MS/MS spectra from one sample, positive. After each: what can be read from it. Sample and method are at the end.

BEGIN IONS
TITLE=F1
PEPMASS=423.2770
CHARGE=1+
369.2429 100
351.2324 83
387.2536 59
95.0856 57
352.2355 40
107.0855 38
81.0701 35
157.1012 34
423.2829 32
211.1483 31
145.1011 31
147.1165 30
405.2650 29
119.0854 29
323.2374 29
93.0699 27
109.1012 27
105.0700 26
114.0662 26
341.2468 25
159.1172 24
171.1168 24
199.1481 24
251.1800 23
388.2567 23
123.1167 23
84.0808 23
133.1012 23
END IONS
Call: Low-mass fragments fit 171.1168 C13H15+, 159.1172 C12H15+, 157.1012 C12H13+, 147.1165 C11H15+, 145.1011 C11H13+, 123.1167 C9H15+, 119.0854 C9H11+, 114.0662 C4H8N3O+, 109.1012 C8H13+, 107.0855 C8H11+, 105.0700 C8H9+, 95.0856 C7H11+, 93.0699 C7H9+, 84.0808 C5H10N+, 81.0701 C6H9+. Formula candidates: C25H35N4O2+, score 0.10. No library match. It comes off at 198 s.

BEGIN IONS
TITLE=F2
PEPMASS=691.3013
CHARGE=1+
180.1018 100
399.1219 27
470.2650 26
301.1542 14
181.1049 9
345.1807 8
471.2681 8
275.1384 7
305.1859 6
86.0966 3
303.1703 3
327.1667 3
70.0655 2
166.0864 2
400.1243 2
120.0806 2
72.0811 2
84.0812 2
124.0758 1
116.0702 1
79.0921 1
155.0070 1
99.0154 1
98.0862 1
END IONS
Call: Formula candidates: C29H47N4O15+, score 0.11. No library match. It comes off at 198 s.

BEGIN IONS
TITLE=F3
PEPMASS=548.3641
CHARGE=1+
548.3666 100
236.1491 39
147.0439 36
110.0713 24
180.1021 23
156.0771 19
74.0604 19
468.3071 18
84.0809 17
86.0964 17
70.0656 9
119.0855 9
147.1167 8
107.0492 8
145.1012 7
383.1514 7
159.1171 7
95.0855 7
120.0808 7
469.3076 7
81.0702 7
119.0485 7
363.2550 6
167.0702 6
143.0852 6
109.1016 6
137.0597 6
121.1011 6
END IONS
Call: Tentative composition C24H54NO12+. This spectrum alone may not be enough to confirm it. Confidence 0.61. It comes off at 198 s.
Assigned peaks: 81.0702 C6H9+; 95.0855 C7H11+; 107.0492 C7H7O+; 109.1016 C8H13+; 119.0485 C8H7O+; 119.0855 C9H11+; 137.0597 C8H9O2+; 143.0852 C11H11+; 145.1012 C11H13+; 147.0439 C9H7O2+; 147.1167 C11H15+; 159.1171 C12H15+; 167.0702 C9H11O3+; 180.1021 C10H14NO2+; 236.1491 C10H22NO5+; 548.3666 C24H54NO12+ (precursor)

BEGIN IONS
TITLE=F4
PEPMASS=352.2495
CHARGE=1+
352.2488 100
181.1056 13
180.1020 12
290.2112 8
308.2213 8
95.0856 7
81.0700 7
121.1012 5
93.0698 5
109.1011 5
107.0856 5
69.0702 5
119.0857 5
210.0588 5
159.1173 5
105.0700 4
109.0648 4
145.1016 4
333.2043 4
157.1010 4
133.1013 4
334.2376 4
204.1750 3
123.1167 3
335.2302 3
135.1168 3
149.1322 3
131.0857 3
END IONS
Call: Tentative composition C20H34NO4+. Confidence 0.79. It comes off at 199 s.
Assigned peaks: 69.0702 C5H9+; 81.0700 C6H9+; 93.0698 C7H9+; 95.0856 C7H11+; 105.0700 C8H9+; 107.0856 C8H11+; 109.0648 C7H9O+; 109.1011 C8H13+; 119.0857 C9H11+; 123.1167 C9H15+; 131.0857 C10H11+; 135.1168 C10H15+; 145.1016 C11H13+; 149.1322 C11H17+; 157.1010 C12H13+ (C8H21NO4 lost); 159.1173 C12H15+ (C8H19NO4 lost); 180.1020 C10H14NO2+ (C10H20O2 lost); 204.1750 C14H22N+ (C6H12O4 lost); 290.2112 C18H28NO2+ (C2H6O2 lost); 308.2213 C18H30NO3+ (C2H4O lost); 334.2376 C20H32NO3+ (H2O lost); 352.2488 C20H34NO4+ (precursor)

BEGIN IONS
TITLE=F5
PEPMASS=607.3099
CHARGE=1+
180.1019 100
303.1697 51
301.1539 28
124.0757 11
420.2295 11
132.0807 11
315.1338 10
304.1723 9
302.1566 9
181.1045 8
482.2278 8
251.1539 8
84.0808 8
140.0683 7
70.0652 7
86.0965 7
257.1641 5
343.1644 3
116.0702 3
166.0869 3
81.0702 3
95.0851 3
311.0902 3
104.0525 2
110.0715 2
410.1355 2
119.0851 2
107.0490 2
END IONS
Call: Ion C33H43N4O7+, likely [M+H]+ of C33H42N4O7; structure open. Class: Tetrapyrroles and derivatives. Confidence 0.88. It comes off at 199 s.
Assigned peaks: 70.0652 C4H8N+; 84.0808 C5H10N+; 86.0965 C5H12N+; 124.0757 C7H10NO+; 132.0807 C9H10N+; 180.1019 C10H14NO2+; 251.1539 C17H19N2+; 257.1641 C16H21N2O+; 301.1539 C17H21N2O3+; 303.1697 C17H23N2O3+; 315.1338 C17H19N2O4+; 482.2278 C26H32N3O6+ (C7H11NO lost)

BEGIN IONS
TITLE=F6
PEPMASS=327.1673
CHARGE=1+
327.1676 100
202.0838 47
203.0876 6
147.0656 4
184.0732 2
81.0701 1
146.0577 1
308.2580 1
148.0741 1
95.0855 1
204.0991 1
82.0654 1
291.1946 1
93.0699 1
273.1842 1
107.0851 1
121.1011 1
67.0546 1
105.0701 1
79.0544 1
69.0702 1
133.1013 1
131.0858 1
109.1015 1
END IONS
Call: Tentative composition C17H24N2NaO3+. Confidence 0.69. It comes off at 199 s.
Assigned peaks: 184.0732 C10H11NNaO+ (C7H13NO2 lost); 202.0838 C10H13NNaO2+ (C7H11NO lost); 327.1676 C17H24N2NaO3+ (precursor)

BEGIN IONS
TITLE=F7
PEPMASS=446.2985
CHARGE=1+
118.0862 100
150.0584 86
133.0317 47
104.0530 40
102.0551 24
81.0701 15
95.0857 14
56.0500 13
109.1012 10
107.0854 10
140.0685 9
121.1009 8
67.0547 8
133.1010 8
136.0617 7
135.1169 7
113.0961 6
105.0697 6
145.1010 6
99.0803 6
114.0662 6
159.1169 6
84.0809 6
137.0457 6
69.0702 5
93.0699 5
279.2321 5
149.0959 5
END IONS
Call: Low-mass fragments fit 159.1169 C12H15+, 145.1010 C11H13+, 135.1169 C10H15+, 118.0862 C5H12NO2+, 113.0961 C7H13O+, 109.1012 C8H13+, 107.0854 C8H11+, 105.0697 C8H9+, 102.0551 C4H8NO2+, 95.0857 C7H11+, 93.0699 C7H9+, 84.0809 C5H10N+, 81.0701 C6H9+, 69.0702 C5H9+, 67.0547 C5H7+, 56.0500 C3H6N+. Formula: undetermined. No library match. It comes off at 199 s.

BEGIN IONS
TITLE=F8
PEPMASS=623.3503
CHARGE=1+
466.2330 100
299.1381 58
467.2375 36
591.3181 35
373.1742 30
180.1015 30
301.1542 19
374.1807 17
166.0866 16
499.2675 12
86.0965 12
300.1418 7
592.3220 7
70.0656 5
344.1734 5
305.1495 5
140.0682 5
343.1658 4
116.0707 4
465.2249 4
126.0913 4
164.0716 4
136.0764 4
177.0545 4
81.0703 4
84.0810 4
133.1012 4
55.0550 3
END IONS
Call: Low-mass fragments fit 86.0965 C5H12N+, 70.0656 C4H8N+. Formula: undetermined. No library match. It comes off at 200 s.

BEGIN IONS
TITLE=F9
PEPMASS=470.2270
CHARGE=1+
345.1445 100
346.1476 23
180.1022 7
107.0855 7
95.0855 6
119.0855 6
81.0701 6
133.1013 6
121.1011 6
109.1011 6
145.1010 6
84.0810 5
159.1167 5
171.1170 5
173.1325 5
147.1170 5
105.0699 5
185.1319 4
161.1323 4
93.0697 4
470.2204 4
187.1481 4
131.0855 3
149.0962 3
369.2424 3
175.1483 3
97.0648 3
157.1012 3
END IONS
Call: Low-mass fragments fit 159.1167 C12H15+, 145.1010 C11H13+, 119.0855 C9H11+, 109.1011 C8H13+, 107.0855 C8H11+, 95.0855 C7H11+, 84.0810 C5H10N+, 81.0701 C6H9+. Formula: undetermined. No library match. It comes off at 202 s.

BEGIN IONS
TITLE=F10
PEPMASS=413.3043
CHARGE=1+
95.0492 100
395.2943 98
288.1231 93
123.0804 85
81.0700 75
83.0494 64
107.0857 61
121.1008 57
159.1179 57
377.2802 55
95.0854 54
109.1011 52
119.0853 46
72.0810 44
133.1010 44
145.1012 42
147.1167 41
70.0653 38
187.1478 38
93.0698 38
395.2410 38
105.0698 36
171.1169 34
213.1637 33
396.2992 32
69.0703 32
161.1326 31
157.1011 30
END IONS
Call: Neutral losses: H2O to 395.2943. Low-mass fragments fit 171.1169 C13H15+, 161.1326 C12H17+, 157.1011 C12H13+, 147.1167 C11H15+, 145.1012 C11H13+, 123.0804 C8H11O+, 119.0853 C9H11+, 109.1011 C8H13+, 107.0857 C8H11+, 105.0698 C8H9+, 95.0854 C7H11+, 95.0492 C6H7O+, 93.0698 C7H9+, 83.0494 C5H7O+, 81.0700 C6H9+, 72.0810 C4H10N+, 70.0653 C4H8N+, 69.0703 C5H9+. Formula: undetermined. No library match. It comes off at 202 s.

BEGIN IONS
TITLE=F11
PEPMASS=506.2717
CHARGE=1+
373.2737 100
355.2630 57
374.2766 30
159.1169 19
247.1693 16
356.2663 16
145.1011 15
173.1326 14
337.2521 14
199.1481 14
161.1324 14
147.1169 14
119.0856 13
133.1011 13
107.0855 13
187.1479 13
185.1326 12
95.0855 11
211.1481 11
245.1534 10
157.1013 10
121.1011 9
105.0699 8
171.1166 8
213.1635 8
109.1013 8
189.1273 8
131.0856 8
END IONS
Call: Low-mass fragments fit 173.1326 C13H17+, 171.1166 C13H15+, 161.1324 C12H17+, 159.1169 C12H15+, 157.1013 C12H13+, 147.1169 C11H15+, 145.1011 C11H13+, 131.0856 C10H11+, 119.0856 C9H11+, 109.1013 C8H13+, 107.0855 C8H11+, 105.0699 C8H9+, 95.0855 C7H11+. Formula: undetermined. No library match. It comes off at 202 s.

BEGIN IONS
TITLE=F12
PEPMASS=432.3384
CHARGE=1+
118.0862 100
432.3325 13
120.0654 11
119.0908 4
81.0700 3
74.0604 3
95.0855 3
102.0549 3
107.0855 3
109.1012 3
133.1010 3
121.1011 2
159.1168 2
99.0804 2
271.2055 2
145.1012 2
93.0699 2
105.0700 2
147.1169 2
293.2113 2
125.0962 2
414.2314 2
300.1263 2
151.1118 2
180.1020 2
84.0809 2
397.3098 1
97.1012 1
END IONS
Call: Low-mass fragments fit 120.0654 C4H10NO3+, 118.0862 C5H12NO2+. Formula: undetermined. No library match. It comes off at 203 s.

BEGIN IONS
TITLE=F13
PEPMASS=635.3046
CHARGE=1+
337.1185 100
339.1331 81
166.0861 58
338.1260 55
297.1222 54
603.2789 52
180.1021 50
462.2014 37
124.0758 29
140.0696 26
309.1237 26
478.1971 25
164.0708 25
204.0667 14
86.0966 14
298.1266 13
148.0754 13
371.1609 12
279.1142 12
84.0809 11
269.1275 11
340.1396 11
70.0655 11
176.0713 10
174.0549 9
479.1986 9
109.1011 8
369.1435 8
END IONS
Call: Ion C34H43N4O8+, likely [M+H]+ of C34H42N4O8; structure open. Confidence 0.89. It comes off at 203 s.
Assigned peaks: 70.0655 C4H8N+; 84.0809 C5H10N+; 86.0966 C5H12N+; 109.1011 C8H13+; 124.0758 C7H10NO+; 148.0754 C9H10NO+; 164.0708 C9H10NO2+; 166.0861 C9H12NO2+; 174.0549 C10H8NO2+; 176.0713 C10H10NO2+; 180.1021 C10H14NO2+; 269.1275 C16H17N2O2+; 279.1142 C17H15N2O2+; 297.1222 C17H17N2O3+; 309.1237 C18H17N2O3+; 337.1185 C19H17N2O4+; 338.1260 C19H18N2O4+•; 339.1331 C19H19N2O4+; 340.1396 C16H22NO7+; 369.1435 C20H21N2O5+; 371.1609 C20H23N2O5+; 462.2014 C26H28N3O5+ (C8H15NO3 lost); 478.1971 C26H28N3O6+ (C8H15NO2 lost); 603.2789 C33H39N4O7+ (CH4O lost)
Chance of each structure for C34H42N4O8 [M+H]+: CCC1=C(C)C(Cc2[nH]c(C3c4[nH]c(CC5NC(=O)C(C)=C5CCO)c(C)c4C(=O)C3C(=O)OC)c(CCC(=O)O)c2C)NC1=O (in silico), p=0.12; not listed, p=0.88

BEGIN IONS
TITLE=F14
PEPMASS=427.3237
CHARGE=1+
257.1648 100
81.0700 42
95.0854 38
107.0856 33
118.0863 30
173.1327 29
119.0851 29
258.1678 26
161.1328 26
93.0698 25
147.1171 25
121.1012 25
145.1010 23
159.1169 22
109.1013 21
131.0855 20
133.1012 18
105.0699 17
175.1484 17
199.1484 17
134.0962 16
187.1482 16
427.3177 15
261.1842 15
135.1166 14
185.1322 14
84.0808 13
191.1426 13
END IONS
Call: Low-mass fragments fit 173.1327 C13H17+, 161.1328 C12H17+, 159.1169 C12H15+, 147.1171 C11H15+, 145.1010 C11H13+, 135.1166 C10H15+, 134.0962 C9H12N+, 131.0855 C10H11+, 119.0851 C9H11+, 118.0863 C5H12NO2+, 109.1013 C8H13+, 107.0856 C8H11+, 105.0699 C8H9+, 95.0854 C7H11+, 93.0698 C7H9+, 84.0808 C5H10N+, 81.0700 C6H9+. Formula: undetermined. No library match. It comes off at 204 s.

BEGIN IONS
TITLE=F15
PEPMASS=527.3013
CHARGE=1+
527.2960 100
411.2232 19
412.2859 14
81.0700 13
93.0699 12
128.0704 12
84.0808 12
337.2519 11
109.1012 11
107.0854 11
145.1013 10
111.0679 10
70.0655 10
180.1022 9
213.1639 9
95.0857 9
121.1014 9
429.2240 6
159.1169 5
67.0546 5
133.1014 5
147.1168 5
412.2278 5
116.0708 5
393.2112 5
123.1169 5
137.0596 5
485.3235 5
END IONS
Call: Low-mass fragments fit 159.1169 C12H15+, 147.1168 C11H15+, 145.1013 C11H13+, 123.1169 C9H15+, 116.0708 C5H10NO2+, 109.1012 C8H13+, 107.0854 C8H11+, 95.0857 C7H11+, 93.0699 C7H9+, 84.0808 C5H10N+, 81.0700 C6H9+, 70.0655 C4H8N+, 67.0546 C5H7+. Formula: undetermined. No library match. It comes off at 204 s.

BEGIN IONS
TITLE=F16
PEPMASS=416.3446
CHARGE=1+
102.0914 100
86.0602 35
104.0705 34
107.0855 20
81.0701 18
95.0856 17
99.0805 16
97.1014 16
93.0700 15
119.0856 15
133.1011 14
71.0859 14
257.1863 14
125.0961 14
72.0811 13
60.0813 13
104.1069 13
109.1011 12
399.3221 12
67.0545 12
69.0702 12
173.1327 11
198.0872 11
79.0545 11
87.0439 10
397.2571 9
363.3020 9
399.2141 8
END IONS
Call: Low-mass fragments fit 173.1327 C13H17+, 125.0961 C8H13O+, 119.0856 C9H11+, 109.1011 C8H13+, 107.0855 C8H11+, 104.1069 C5H14NO+, 104.0705 C4H10NO2+, 102.0914 C5H12NO+, 99.0805 C6H11O+, 97.1014 C7H13+, 95.0856 C7H11+, 93.0700 C7H9+, 87.0439 C4H7O2+, 86.0602 C4H8NO+, 81.0701 C6H9+, 79.0545 C6H7+, 72.0811 C4H10N+, 71.0859 C5H11+, 69.0702 C5H9+, 67.0545 C5H7+, 60.0813 C3H10N+. Formula: undetermined. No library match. It comes off at 204 s.

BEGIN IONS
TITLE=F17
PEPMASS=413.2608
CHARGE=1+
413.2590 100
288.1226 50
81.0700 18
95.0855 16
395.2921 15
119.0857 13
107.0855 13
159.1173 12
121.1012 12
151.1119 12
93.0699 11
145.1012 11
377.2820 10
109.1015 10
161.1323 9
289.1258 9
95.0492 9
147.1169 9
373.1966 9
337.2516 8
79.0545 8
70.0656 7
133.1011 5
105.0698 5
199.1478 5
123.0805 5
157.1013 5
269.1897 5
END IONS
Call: Low-mass fragments fit 161.1323 C12H17+, 159.1173 C12H15+, 157.1013 C12H13+, 151.1119 C10H15O+, 147.1169 C11H15+, 145.1012 C11H13+, 123.0805 C8H11O+, 119.0857 C9H11+, 109.1015 C8H13+, 107.0855 C8H11+, 105.0698 C8H9+, 95.0855 C7H11+, 95.0492 C6H7O+, 93.0699 C7H9+, 81.0700 C6H9+, 79.0545 C6H7+, 70.0656 C4H8N+. Formula: undetermined. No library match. It comes off at 204 s.

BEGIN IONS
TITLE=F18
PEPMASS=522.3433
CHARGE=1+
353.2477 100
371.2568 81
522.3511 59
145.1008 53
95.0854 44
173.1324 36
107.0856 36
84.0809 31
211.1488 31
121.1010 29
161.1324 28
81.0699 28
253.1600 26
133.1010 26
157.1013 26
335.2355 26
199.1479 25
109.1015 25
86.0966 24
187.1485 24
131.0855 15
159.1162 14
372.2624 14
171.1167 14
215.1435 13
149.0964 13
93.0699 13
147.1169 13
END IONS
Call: Low-mass fragments fit 173.1324 C13H17+, 171.1167 C13H15+, 161.1324 C12H17+, 159.1162 C12H15+, 157.1013 C12H13+, 149.0964 C10H13O+, 147.1169 C11H15+, 145.1008 C11H13+, 131.0855 C10H11+, 109.1015 C8H13+, 107.0856 C8H11+, 95.0854 C7H11+, 93.0699 C7H9+, 86.0966 C5H12N+, 84.0809 C5H10N+, 81.0699 C6H9+. Formula: undetermined. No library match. It comes off at 204 s.

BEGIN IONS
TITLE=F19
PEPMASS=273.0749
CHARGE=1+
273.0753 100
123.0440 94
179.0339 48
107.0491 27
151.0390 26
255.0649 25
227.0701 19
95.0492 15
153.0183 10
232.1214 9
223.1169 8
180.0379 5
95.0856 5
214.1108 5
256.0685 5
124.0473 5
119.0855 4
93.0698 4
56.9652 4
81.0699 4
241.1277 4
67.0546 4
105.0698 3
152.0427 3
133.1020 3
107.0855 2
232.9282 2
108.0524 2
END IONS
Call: [M+H]+ of C15H12O5; best candidate, uncertain: BIDD:ER0071, O=C1c2c(O)cc(O)cc2OCC1c1ccc(O)cc1. Class: Isoflavonoids. Confidence 0.51. It comes off at 205 s.
Assigned peaks: 93.0698 C7H9+ (C8H4O5 lost); 95.0492 C6H7O+ (C9H6O4 lost); 107.0491 C7H7O+ (C8H6O4 lost); 123.0440 C7H7O2+ (C8H6O3 lost); 151.0390 C8H7O3+ (C7H6O2 lost); 153.0183 C7H5O4+ (C8H8O lost); 179.0339 C9H7O4+ (C6H6O lost); 227.0701 C14H11O3+ (CH2O2 lost); 255.0649 C15H11O4+ (H2O lost); 273.0753 C15H13O5+ (precursor)
Chance of each structure for C15H12O5 [M+H]+: BIDD:ER0071, O=C1c2c(O)cc(O)cc2OCC1c1ccc(O)cc1, p=0.51; 6-Hydroxydihydrodaidzein, O=C1c2cc(O)c(O)cc2OCC1c1ccc(O)cc1, p=0.18; 8-Hydroxydihydrodaidzein, O=C1c2ccc(O)c(O)c2OCC1c1ccc(O)cc1, p=0.05; 7,8-dihydroxy-3-(4-hydroxyphenyl)-3,4-dihydrochromen-2-one, O=C1Oc2c(ccc(O)c2O)CC1c1ccc(O)cc1, p=0.04; not listed, p=0.22

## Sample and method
Species: Mus musculus
MS platform: Q Exactive
Study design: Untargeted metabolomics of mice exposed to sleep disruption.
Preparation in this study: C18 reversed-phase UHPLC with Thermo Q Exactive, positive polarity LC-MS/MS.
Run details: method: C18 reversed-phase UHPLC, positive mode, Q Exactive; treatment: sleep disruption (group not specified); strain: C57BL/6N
Study: ONR MouseStudy
